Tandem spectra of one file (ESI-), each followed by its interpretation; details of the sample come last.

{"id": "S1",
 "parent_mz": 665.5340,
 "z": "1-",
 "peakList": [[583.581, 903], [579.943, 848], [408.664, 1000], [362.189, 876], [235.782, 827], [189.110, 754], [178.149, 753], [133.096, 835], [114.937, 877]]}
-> Ion formula probably C40H73O7-. Much of the strong signal is not assigned to this ion. RT 546 s. Energy setting: 35.

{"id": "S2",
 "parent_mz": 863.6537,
 "peakList": [[817.651, 1000, "C50H89O8- (CH2O2 lost)"], [740.439, 233], [453.960, 225], [354.715, 206], [286.149, 201], [284.215, 194], [249.068, 209], [232.068, 252], [187.096, 227, "C9H15O4-"], [151.953, 169], [125.096, 214, "C8H13O-"], [121.069, 136], [99.032, 124], [94.963, 96]]}
-> Ion formula probably C51H91O10-. This scan alone may not settle the call. Estimated probability 0.87. RT 545 s. Energy setting: 35.

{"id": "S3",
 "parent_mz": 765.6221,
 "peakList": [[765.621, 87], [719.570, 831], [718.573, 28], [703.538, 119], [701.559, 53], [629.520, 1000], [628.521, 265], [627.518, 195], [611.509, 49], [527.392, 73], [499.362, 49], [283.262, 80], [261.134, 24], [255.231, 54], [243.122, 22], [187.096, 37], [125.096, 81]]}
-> Ion formula probably C46H85O8-. Much of the strong signal is not assigned to this ion. The spectrum may be mixed. RT 547 s. Energy setting: 35.

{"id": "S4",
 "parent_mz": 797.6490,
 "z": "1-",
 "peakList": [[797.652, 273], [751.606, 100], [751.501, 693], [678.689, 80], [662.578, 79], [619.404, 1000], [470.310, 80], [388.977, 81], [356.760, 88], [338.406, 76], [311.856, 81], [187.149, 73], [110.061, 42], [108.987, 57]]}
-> Composition C46H90N2O6P-; not identified further. This ion alone may not settle the call. Much of the strong signal is not assigned to this ion. RT 538 s. Energy setting: 35.

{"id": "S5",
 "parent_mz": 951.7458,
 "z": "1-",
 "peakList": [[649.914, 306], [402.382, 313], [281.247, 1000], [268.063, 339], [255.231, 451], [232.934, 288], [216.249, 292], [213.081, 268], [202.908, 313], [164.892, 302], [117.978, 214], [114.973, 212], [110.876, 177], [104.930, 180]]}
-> Ion formula probably C56H101O11-. What was isolated is the M+2 isotope of that ion. RT 547 s. Energy setting: 35.

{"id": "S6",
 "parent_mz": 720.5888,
 "peakList": [[720.592, 198, "C41H83ClNO6- precursor"], [684.617, 1000, "C41H82NO6- (HCl lost)"], [674.568, 318], [628.525, 434], [558.370, 141], [512.432, 111], [374.289, 272, "C20H40NO5-"], [221.013, 123], [200.073, 116], [133.965, 132, "C3HClNO3-"], [126.066, 123], [121.993, 113], [118.051, 156, "C4H8NO3-"]]}
-> Tentatively the lipid Cer 41:0;O5 (C41H83NO6, [M+Cl]-). Estimated probability 0.68. RT 544 s. Energy setting: 35.

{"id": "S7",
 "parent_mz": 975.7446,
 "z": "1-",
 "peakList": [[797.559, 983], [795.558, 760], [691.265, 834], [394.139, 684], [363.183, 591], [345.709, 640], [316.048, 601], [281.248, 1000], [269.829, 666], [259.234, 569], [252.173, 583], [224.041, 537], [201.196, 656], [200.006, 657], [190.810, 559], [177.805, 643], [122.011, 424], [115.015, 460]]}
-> Ion formula probably C65H99O6-. This scan alone may not settle the call. Much of the strong signal is not assigned to this ion. RT 528 s. Energy setting: 35.

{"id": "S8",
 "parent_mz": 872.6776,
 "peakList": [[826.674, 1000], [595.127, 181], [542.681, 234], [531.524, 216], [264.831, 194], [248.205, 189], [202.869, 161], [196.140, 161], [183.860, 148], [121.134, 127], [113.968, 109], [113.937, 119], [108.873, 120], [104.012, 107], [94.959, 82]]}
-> Ion formula probably C49H94NO11-. This scan alone may not settle the call. RT 531 s. Energy setting: 35.

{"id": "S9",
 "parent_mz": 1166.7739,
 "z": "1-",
 "peakList": [[1120.766, 1000, "C59H110NO18- (CH2O2 lost)"], [930.618, 204, "C49H88NO15-"], [814.654, 219], [174.956, 161], [166.069, 186], [147.808, 159], [146.960, 154], [121.855, 113], [116.012, 104]]}
-> Ion formula probably C60H112NO20-. This scan alone may not settle the call. Estimated probability 0.73. RT 540 s. Energy setting: 35.

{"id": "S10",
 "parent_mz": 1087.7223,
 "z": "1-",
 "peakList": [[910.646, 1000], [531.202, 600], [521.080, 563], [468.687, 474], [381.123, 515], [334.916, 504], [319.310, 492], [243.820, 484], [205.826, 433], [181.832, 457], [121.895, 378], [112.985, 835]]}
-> Ion formula probably C60H102F3O13-. This ion alone may not settle the call. Much of the strong signal is not assigned to this ion. RT 547 s. Energy setting: 35.

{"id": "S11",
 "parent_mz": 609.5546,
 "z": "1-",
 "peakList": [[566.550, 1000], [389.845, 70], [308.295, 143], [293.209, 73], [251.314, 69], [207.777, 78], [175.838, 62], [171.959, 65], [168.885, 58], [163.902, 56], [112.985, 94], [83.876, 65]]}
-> Reads as inorganic or metal-containing ion. Estimated probability 0.65. RT 531 s. Energy setting: 35.

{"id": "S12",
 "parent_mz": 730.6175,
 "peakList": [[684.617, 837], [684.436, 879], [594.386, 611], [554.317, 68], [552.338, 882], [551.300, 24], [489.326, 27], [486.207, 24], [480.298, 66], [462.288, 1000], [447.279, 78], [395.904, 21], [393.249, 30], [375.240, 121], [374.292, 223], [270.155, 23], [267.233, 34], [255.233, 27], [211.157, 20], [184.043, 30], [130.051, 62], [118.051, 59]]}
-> Ion formula probably C42H84NO8-. This ion alone may not settle the call. Much of the strong signal is not assigned to this ion. The spectrum may be mixed. RT 542 s. Energy setting: 35.

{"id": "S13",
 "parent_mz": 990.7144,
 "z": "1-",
 "peakList": [[944.806, 24], [944.699, 1000, "C52H98NO13- (CH2O2 lost)"], [782.646, 55, "C46H88NO8-"], [764.638, 29], [620.596, 68, "C40H78NO3-"], [364.356, 43, "C24H46NO-"], [282.250, 31], [281.247, 32], [104.970, 26], [101.024, 22]]}
-> Tentatively the lipid Hex2Cer 40:1;O2 (C52H99NO13, [M+HCOO]-). This scan alone may not settle the call. Estimated probability 0.68. RT 531 s. Energy setting: 35.

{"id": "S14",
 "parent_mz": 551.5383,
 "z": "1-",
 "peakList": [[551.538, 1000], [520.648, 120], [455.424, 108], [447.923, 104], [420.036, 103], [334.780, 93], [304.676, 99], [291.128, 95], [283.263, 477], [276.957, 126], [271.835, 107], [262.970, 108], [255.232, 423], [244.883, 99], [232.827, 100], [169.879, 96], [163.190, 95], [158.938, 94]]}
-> Composition C36H71O3-; not identified further. This scan alone may not settle the call. RT 542 s. Energy setting: 35.

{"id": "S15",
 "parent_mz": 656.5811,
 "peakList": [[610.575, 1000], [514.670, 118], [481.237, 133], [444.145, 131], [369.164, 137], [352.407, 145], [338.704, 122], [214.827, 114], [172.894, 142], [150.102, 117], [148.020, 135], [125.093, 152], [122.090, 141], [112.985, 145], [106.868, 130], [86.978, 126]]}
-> Ion formula probably C39H78NO6-. Much of the strong signal is not assigned to this ion. RT 530 s. Energy setting: 35.

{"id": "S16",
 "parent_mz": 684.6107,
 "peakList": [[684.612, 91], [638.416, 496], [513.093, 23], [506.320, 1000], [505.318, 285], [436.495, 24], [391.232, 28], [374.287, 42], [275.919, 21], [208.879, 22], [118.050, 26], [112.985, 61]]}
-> Ion formula probably C41H82NO6-. This scan alone may not settle the call. Much of the strong signal is not assigned to this ion. The spectrum may be mixed. RT 543 s. Energy setting: 35.

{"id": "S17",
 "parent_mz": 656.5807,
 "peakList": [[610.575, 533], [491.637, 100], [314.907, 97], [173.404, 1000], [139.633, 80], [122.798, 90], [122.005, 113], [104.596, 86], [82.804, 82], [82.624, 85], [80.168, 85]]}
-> Ion formula probably C39H78NO6-. Much of the strong signal is not assigned to this ion. RT 533 s. Energy setting: 35.

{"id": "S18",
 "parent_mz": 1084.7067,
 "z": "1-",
 "peakList": [[992.694, 243], [970.715, 1000], [711.869, 105], [423.804, 95], [236.747, 94], [220.272, 86], [204.887, 103], [189.844, 77], [164.909, 91], [112.985, 285, "C2H2NaO4-"], [111.879, 63]]}
-> Ion formula probably C56H103NNaO17-. This ion alone may not settle the call. Estimated probability 0.76. RT 529 s. Energy setting: 35.

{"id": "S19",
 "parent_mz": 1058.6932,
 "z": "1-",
 "peakList": [[1035.547, 182], [966.682, 192], [944.699, 1000], [479.932, 153], [463.068, 146], [426.904, 165], [358.953, 150], [332.819, 151], [287.728, 148], [242.743, 137], [202.046, 125], [112.985, 275, "C2H2NaO4-"]]}
-> Ion formula probably C54H101NNaO17-. This ion alone may not settle the call. Estimated probability 0.65. RT 532 s. Energy setting: 35.

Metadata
MS platform: Obitrap ID-X Tribrid
Method: HILIC, negative ESI, metabolomics
Run type: pooled QC
Sample metadata: material: Bone
Data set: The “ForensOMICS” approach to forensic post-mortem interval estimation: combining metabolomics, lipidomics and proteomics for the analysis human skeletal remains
